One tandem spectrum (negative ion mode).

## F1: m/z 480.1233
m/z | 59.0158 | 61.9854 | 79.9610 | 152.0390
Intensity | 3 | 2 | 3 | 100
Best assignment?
Candidate ion formulas, none certain: C23H27ClNO6S- (79% of fragment height). The spectrum may be mixed. It comes off at 222 s.

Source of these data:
Organism: Haliotis discus hannai
Instrument: ABI Sciex 5600 TripleTOF
Material: hepatopancreas
Treatment: 31 °C acute heat for 3 hours
Method: negative ion mode, HILIC
Acclimation: 30 °C for 62 days
Sample: heat exposure: group H exposure to 31°C for 3hours; chromatography: HILIC; Acquity UPLC BEH Amide (100 x 2.1mm, 1.7µm)
Title: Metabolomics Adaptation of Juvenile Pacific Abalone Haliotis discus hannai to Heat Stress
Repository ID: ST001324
